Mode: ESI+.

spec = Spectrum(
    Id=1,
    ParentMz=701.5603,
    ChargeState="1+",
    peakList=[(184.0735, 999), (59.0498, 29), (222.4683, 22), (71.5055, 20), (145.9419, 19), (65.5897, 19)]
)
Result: [M+H]+ of SM 34:2;O2, C39H77N2O6P. (p = 0.95).
Fragment ions: 184.0735 = C5H15NO4P+

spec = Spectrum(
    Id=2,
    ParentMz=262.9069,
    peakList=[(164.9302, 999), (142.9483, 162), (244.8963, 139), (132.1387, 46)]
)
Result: Reads as inorganic or metal-containing ion. (p = 0.80).

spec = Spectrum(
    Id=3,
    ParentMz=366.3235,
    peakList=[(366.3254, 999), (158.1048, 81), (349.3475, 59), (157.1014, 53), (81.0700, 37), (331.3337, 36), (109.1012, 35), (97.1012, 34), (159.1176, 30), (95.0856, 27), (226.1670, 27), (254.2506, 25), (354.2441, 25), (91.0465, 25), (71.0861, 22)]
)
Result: Best ion formula, uncertain: C27H41+. The selected precursor is its M+1 isotope peak.

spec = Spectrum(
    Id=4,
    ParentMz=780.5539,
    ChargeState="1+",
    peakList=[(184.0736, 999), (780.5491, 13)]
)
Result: Likely the lipid PC 36:5 (C44H78NO8P, [M+H]+). This scan alone may not settle the call. (p = 0.86).
Fragment ions: 780.5491 = C44H79NO8P+ (precursor); 184.0736 = C5H15NO4P+

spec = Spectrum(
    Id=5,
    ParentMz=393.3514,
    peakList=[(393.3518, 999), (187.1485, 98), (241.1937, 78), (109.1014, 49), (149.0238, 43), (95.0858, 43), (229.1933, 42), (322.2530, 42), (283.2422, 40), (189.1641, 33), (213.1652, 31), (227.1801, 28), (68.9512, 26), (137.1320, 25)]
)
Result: Best ion formula, uncertain: C29H45+. This ion alone may not settle the call. (p = 0.89).
Fragment ions: 393.3518 = C29H45+ (precursor); 283.2422 = C21H31+; 227.1801 = C17H23+; 189.1641 = C14H21+; 187.1485 = C14H19+; 137.1320 = C10H17+; 109.1014 = C8H13+; 95.0858 = C7H11+

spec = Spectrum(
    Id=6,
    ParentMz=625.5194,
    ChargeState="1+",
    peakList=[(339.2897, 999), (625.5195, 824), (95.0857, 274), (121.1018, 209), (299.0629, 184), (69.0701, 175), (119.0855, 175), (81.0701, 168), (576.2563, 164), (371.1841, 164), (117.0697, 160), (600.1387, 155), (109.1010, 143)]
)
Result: Ranked ion formulas (unconfirmed): C41H69O4+, score 0.75. The first would be C41H68O4 as [M+H]+. If C41H69O4+: main product ions: 339.2897 C21H39O3+, 121.1018 C9H13+, 119.0855 C9H11+, 117.0697 C9H9+, 109.1010 C8H13+, 95.0857 C7H11+, 81.0701 C6H9+, 69.0701 C5H9+. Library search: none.

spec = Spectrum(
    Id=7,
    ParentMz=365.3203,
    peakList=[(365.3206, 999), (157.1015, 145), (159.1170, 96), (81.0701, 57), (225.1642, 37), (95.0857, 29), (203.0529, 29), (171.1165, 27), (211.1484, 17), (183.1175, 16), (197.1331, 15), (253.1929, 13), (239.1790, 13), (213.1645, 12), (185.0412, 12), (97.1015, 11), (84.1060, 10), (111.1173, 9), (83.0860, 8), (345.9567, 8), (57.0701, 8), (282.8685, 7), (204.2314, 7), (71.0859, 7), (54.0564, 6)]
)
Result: Best ion formula, uncertain: C27H41+. (p = 0.70).
Fragment ions: 365.3206 = C27H41+ (precursor); 239.1790 = C18H23+; 225.1642 = C17H21+; 213.1645 = C16H21+; 211.1484 = C16H19+; 197.1331 = C15H17+; 183.1175 = C14H15+; 171.1165 = C13H15+; 159.1170 = C12H15+; 157.1015 = C12H13+; 111.1173 = C8H15+; 97.1015 = C7H13+; 95.0857 = C7H11+; 83.0860 = C6H11+; 81.0701 = C6H9+; 71.0859 = C5H11+; 57.0701 = C4H9+
Chance of each structure for C27H44O2 [M+H-2H2O]+: CC(C)CCCC(C)C1CCC2C3C(O)C=C4CC(O)C=CC4(C)C3CCC12C (in silico), p=11%; CC1=C(C=CC2=CCCC3(C)C2CCC3C(C)CCCC(C)C)CC(O)CC1O, p=5%; CC(C)CCCC(C)C1CCC2C3=CC=C4CC(O)(O)CCC4(C)C3CCC21C, p=3%; Cholesta-5,7-diene-1,3-diol, CC(C)CCCC(C)C1CCC2C3=CC=C4CC(O)CC(O)C4(C)C3CCC21C, p=3%; other, p=78%

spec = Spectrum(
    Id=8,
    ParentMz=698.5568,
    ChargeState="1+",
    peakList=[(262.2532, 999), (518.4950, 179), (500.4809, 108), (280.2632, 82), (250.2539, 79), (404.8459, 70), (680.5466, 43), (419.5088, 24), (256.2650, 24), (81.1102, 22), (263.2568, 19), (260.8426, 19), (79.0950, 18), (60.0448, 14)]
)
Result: A weak lead: HexCer 34:2;O2, C40H75NO8, [M+H]+. (p = 0.62).
Fragment ions: 680.5466 = C40H74NO7+ (loss of H2O); 518.4950 = C34H64NO2+; 280.2632 = C18H34NO+; 262.2532 = C18H32N+; 250.2539 = C17H32N+

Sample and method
Species: Homo sapiens
Mass spectrometer: Thermo Q Exactive Orbitrap
Preparation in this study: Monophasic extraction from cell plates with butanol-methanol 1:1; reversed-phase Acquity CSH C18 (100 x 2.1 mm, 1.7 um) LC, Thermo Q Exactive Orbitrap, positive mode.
Genotype: THEM6 knockout 1 (CRISPR)
Extract: butanol-methanol 1:1
Strain: 22Rv1
Material: prostate cancer cells
Sample: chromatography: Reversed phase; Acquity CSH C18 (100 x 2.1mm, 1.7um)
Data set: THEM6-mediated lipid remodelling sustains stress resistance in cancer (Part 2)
